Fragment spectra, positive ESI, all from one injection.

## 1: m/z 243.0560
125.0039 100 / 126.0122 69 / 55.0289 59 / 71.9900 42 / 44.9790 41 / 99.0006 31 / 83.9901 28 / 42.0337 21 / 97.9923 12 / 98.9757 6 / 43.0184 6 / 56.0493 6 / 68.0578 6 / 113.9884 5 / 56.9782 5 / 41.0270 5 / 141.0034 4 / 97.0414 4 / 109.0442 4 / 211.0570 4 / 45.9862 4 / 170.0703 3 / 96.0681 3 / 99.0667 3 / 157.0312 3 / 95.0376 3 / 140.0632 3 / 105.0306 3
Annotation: [M+H]+ of C8H10N4O3S; best candidate, uncertain: CON=C(C(=O)NCC=O)c1csc(N)n1. Likely class: Azoles. (p = 0.66). RT 7.0 min.
Peak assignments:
  126.0122 C4H4N3S+
  125.0039 C4H3N3S+•
  99.0006 C3H3N2S+
  97.9923 C3H2N2S+•
  83.9901 C3H2NS+
  71.9900 C2H2NS+
  56.0493 C3H6N+
  55.0289 C2H3N2+
  44.9790 CHS+
  43.0184 C2H3O+
  42.0337 C2H4N+
Possible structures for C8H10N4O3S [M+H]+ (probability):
  CON=C(C(=O)NCC=O)c1csc(N)n1: 0.66
  not listed: 0.34

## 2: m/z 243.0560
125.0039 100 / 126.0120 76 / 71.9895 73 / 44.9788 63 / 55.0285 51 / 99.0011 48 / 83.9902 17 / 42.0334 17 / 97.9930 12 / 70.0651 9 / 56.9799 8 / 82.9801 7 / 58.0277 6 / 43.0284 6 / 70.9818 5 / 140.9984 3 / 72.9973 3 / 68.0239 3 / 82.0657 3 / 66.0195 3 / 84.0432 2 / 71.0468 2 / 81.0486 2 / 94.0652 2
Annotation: [M+H]+ of C8H10N4O3S; best candidate, uncertain: CON=C(C(=O)NCC=O)c1csc(N)n1. Likely class: Azoles. (p = 0.68). RT 7.5 min.
Peak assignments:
  126.0120 C4H4N3S+
  125.0039 C4H3N3S+•
  99.0011 C3H3N2S+
  97.9930 C3H2N2S+•
  83.9902 C3H2NS+
  82.9801 H3O3S+
  71.9895 C2H2NS+
  70.0651 C4H8N+
  56.9799 C2HS+
  55.0285 C2H3N2+
  44.9788 CHS+
  42.0334 C2H4N+
Possible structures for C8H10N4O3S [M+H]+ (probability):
  CON=C(C(=O)NCC=O)c1csc(N)n1: 0.68
  not listed: 0.32

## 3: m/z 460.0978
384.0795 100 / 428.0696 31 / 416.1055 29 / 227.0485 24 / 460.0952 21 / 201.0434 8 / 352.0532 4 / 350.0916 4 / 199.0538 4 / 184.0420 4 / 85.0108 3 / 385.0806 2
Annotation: C16H22N5O7S2+; most likely C16H21N5O7S2 as [M+H]+. No structure assigned. A better scan would help confirm this. (p = 0.82). RT 4.2 min.
Peak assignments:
  460.0952 precursor
  428.0696 C15H18N5O6S2+
  416.1055 C15H22N5O5S2+
  384.0795 C14H18N5O4S2+
  352.0532 C13H14N5O3S2+
  227.0485 C9H11N2O3S+

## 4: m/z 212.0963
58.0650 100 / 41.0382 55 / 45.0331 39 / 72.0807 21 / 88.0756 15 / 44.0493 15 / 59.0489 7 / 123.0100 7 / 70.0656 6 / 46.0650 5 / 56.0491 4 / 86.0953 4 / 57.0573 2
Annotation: [M]+ of C7H18NO4S, probably C[N+](C)(CCO)CCCS(=O)(=O)[O-]. (p = 0.81). RT 6.1 min.
Peak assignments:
  123.0100 C3H7O3S+
  88.0756 C4H10NO+
  72.0807 C4H10N+
  70.0656 C4H8N+
  59.0489 C3H7O+
  58.0650 C3H8N+ dimethyliminium
  56.0491 C3H6N+
  46.0650 C2H8N+
  45.0331 C2H5O+
  44.0493 C2H6N+
  41.0382 C3H5+
Possible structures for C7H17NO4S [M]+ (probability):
  C[N+](C)(CCO)CCCS(=O)(=O)[O-]: 0.81
  not listed: 0.19

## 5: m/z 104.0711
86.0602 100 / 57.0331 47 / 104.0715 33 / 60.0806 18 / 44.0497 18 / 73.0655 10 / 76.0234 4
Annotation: [M+H]+ of C4H9NO2; best candidate, uncertain: 3-aminoisobutanoic acid, CC(CN)C(=O)O. (p = 0.66). RT 6.2 min.
Peak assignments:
  104.0715 precursor
  86.0602 C4H8NO+
  60.0806 C3H10N+
  57.0331 C3H5O+
  44.0497 C2H6N+
Possible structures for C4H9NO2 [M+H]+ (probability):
  3-aminoisobutanoic acid, CC(CN)C(=O)O: 0.66
  not listed: 0.34

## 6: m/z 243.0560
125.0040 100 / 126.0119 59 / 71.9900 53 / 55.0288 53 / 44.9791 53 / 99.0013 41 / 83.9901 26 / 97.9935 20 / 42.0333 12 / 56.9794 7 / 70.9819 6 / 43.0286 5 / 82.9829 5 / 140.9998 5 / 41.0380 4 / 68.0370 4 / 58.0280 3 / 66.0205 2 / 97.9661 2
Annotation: [M+H]+ of C8H10N4O3S; best candidate, uncertain: CON=C(C(=O)NCC=O)c1csc(N)n1. (p = 0.68). RT 8.5 min.
Peak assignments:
  140.9998 C6H5O2S+
  126.0119 C4H4N3S+
  125.0040 C4H3N3S+•
  99.0013 C3H3N2S+
  97.9935 C3H2N2S+•
  83.9901 C3H2NS+
  71.9900 C2H2NS+
  56.9794 C2HS+
  55.0288 C2H3N2+
  44.9791 CHS+
  42.0333 C2H4N+
  41.0380 C3H5+
Possible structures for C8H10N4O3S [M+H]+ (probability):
  CON=C(C(=O)NCC=O)c1csc(N)n1: 0.68
  not listed: 0.32

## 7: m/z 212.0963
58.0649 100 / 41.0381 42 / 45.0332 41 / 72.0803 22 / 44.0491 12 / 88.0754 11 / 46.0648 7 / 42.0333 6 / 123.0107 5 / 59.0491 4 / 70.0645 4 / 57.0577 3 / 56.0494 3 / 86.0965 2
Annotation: [M]+ of C7H18NO4S, probably C[N+](C)(CCO)CCCS(=O)(=O)[O-]. Likely class: Organic sulfonic acids and derivatives. (p = 0.81). RT 5.0 min.
Peak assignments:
  123.0107 C3H7O3S+
  88.0754 C4H10NO+
  72.0803 C4H10N+
  59.0491 C3H7O+
  58.0649 C3H8N+ dimethyliminium
  46.0648 C2H8N+
  45.0332 C2H5O+
  44.0491 C2H6N+
  42.0333 C2H4N+
  41.0381 C3H5+
Possible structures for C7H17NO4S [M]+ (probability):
  C[N+](C)(CCO)CCCS(=O)(=O)[O-]: 0.81
  not listed: 0.19

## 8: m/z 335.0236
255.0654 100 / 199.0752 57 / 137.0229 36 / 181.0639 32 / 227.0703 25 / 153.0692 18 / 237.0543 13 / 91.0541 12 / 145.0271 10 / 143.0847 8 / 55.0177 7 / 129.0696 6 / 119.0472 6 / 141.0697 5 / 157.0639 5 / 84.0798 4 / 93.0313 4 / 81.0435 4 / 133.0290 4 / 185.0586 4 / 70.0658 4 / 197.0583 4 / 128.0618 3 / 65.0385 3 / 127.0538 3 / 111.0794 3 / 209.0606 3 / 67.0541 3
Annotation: [M+H]+ of C15H10O7S; a weak lead is [3-(4-hydroxyphenyl)-4-oxochromen-7-yl] hydrogen sulfate, O=c1c(-c2ccc(O)cc2)coc2cc(OS(=O)(=O)O)ccc12 or something close to it. Likely class: Isoflavonoids. (p = 0.50). RT 8.1 min.
Peak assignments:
  255.0654 C15H11O4+
  237.0543 C15H9O3+
  227.0703 C14H11O3+
  199.0752 C13H11O2+
  181.0639 C13H9O+
  157.0639 C11H9O+
  153.0692 C12H9+
  141.0697 C11H9+
  137.0229 C7H5O3+
  91.0541 C7H7+
  55.0177 C3H3O+
Possible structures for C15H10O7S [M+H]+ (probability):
  [3-(4-hydroxyphenyl)-4-oxochromen-7-yl] hydrogen sulfate, O=c1c(-c2ccc(O)cc2)coc2cc(OS(=O)(=O)O)ccc12: 0.15
  not listed: 0.85

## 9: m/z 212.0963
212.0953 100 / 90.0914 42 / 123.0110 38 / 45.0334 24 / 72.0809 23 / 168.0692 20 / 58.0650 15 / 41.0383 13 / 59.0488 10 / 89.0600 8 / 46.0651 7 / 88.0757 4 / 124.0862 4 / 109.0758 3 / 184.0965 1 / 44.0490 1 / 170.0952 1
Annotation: Ion formula C7H18NO4S+; adduct and structure open. (p = 1.00). RT 5.6 min.
Peak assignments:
  212.0953 precursor
  168.0692 C5H14NO3S+
  123.0110 C3H7O3S+
  90.0914 C4H12NO+
  89.0600 C4H9O2+
  88.0757 C4H10NO+
  72.0809 C4H10N+
  59.0488 C3H7O+
  58.0650 C3H8N+
  46.0651 C2H8N+
  45.0334 C2H5O+
  41.0383 C3H5+
Possible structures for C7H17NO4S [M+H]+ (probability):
  C[N+](C)(CCO)CCCS(=O)(=O)[O-]: 0.30
  not listed: 0.70

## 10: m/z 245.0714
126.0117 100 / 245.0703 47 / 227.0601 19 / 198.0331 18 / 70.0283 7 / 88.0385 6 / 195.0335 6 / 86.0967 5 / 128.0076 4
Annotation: [M+H]+ of C8H12N4O3S; best candidate, uncertain: CON=C(C(=O)NCCO)c1csc(N)n1. (p = 0.54). RT 6.8 min.
Peak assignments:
  245.0703 precursor
  227.0601 C8H11N4O2S+
  198.0331 C7H8N3O2S+
  195.0335 C7H7N4OS+
  126.0117 C4H4N3S+
  88.0385 C3H6NO2+
  86.0967 C5H12N+
  70.0283 C3H4NO+
Possible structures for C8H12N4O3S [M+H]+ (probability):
  CON=C(C(=O)NCCO)c1csc(N)n1: 0.54
  not listed: 0.46

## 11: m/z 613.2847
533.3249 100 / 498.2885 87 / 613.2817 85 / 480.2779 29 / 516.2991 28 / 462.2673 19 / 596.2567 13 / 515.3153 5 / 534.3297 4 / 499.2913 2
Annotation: [M+NH4]+ of C26H45NO10S2; a weak lead is 3-Sulfocholyltaurine, CC(CCC(=O)NCCS(=O)(=O)O)C1CCC2C3C(O)CC4CC(OS(=O)(=O)O)CCC4(C)C3CC(O)C12C or something close to it. (p = 0.52). RT 4.5 min.
Peak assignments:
  613.2817 precursor
  596.2567 C26H46NO10S2+
  533.3249 C26H49N2O7S+
  516.2991 C26H46NO7S+
  515.3153 C26H47N2O6S+
  480.2779 C22H42NO10+
  462.2673 C22H40NO9+
Possible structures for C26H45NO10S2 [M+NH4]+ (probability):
  3-Sulfocholyltaurine, CC(CCC(=O)NCCS(=O)(=O)O)C1CCC2C3C(O)CC4CC(OS(=O)(=O)O)CCC4(C)C3CC(O)C12C: 0.12
  CC(CCC(=O)NCCS(=O)(=O)O)C1CCC2C3C(OS(=O)(=O)O)CC4CC(O)CCC4(C)C3CC(O)C12C: 0.10
  CC(CCC(=O)NCCS(=O)(=O)O)C1CCC2C3C(OS(=O)(=O)O)C(O)C4CC(O)CCC4(C)C3CCC12C: 0.04
  not listed: 0.74

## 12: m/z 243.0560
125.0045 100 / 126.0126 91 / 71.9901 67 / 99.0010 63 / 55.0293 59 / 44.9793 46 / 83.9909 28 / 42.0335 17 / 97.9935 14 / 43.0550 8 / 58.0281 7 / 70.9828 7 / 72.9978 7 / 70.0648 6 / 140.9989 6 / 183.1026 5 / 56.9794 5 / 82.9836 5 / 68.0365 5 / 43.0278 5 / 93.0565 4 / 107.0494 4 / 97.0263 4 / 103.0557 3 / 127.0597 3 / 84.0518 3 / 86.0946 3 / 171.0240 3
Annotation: [M+H]+ of C8H10N4O3S; best candidate, uncertain: CON=C(C(=O)NCC=O)c1csc(N)n1. (p = 0.68). RT 6.5 min.
Peak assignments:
  126.0126 C4H4N3S+
  125.0045 C6H5OS+
  99.0010 C3H3N2S+
  97.9935 C3H2N2S+•
  83.9909 C3H2NS+
  71.9901 C2H2NS+
  70.0648 C4H8N+
  58.0281 C2H4NO+
  56.9794 C2HS+
  55.0293 C2H3N2+
  44.9793 CHS+
  43.0550 C3H7+
  42.0335 C2H4N+
Possible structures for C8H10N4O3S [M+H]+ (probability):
  CON=C(C(=O)NCC=O)c1csc(N)n1: 0.68
  not listed: 0.32

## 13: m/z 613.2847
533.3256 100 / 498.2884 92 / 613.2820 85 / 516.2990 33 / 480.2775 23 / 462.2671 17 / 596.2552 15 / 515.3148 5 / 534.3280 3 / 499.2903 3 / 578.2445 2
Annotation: [M+NH4]+ of C26H45NO10S2; a weak lead is 3-Sulfocholyltaurine, CC(CCC(=O)NCCS(=O)(=O)O)C1CCC2C3C(O)CC4CC(OS(=O)(=O)O)CCC4(C)C3CC(O)C12C or something close to it. Likely class: Steroids and steroid derivatives. (p = 0.52). RT 7.4 min.
Peak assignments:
  613.2820 precursor
  596.2552 C26H46NO10S2+
  533.3256 C26H49N2O7S+
  516.2990 C26H46NO7S+
  515.3148 C26H47N2O6S+
Possible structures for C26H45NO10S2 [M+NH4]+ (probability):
  3-Sulfocholyltaurine, CC(CCC(=O)NCCS(=O)(=O)O)C1CCC2C3C(O)CC4CC(OS(=O)(=O)O)CCC4(C)C3CC(O)C12C: 0.19
  CC(CCC(=O)NCCS(=O)(=O)O)C1CCC2C3C(OS(=O)(=O)O)CC4CC(O)CCC4(C)C3CC(O)C12C: 0.10
  CC(CCC(=O)NCCS(=O)(=O)O)C1CCC2C3C(OS(=O)(=O)O)C(O)C4CC(O)CCC4(C)C3CCC12C: 0.04
  not listed: 0.67

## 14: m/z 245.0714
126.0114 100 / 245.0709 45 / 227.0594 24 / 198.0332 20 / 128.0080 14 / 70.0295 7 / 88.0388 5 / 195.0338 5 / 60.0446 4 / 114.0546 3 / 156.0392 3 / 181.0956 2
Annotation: [M+H]+ of C8H12N4O3S; best candidate, uncertain: CON=C(C(=O)NCCO)c1csc(N)n1. (p = 0.54). RT 6.2 min.
Peak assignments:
  245.0709 precursor
  227.0594 C8H11N4O2S+
  198.0332 C7H8N3O2S+
  195.0338 C7H7N4OS+
  128.0080 C3H2N3O3+
  126.0114 C4H4N3S+
  88.0388 C3H6NO2+
  70.0295 C3H4NO+
  60.0446 C2H6NO+
Possible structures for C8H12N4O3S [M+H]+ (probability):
  CON=C(C(=O)NCCO)c1csc(N)n1: 0.54
  not listed: 0.46

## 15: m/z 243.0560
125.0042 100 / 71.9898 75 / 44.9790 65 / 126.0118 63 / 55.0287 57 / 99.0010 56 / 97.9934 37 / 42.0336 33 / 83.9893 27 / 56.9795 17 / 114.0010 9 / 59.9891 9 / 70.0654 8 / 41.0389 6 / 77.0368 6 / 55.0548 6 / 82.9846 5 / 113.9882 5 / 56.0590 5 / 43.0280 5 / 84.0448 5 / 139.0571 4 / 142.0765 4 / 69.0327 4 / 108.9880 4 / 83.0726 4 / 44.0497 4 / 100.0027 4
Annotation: [M+H]+ of C8H10N4O3S; best candidate, uncertain: CON=C(C(=O)NCC=O)c1csc(N)n1. Likely class: Azoles. (p = 0.66). RT 5.4 min.
Peak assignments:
  126.0118 C4H4N3S+
  125.0042 C4H3N3S+•
  114.0010 C4H4NOS+
  99.0010 C3H3N2S+
  97.9934 C3H2N2S+•
  84.0448 C4H6NO+
  83.9893 C3H2NS+
  71.9898 C2H2NS+
  70.0654 C4H8N+
  69.0327 C4H5O+
  56.9795 C2HS+
  55.0548 C4H7+
  55.0287 C2H3N2+
  44.9790 CHS+
  42.0336 C2H4N+
  41.0389 C3H5+
Possible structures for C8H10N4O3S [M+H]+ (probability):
  CON=C(C(=O)NCC=O)c1csc(N)n1: 0.66
  not listed: 0.34

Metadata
Organism or sample type: Mus musculus
Acquired on: Agilent 6545 series quadrupole
Strain: C57BL/6
Material: feces
Mouse group: A
Time: day 7
Title: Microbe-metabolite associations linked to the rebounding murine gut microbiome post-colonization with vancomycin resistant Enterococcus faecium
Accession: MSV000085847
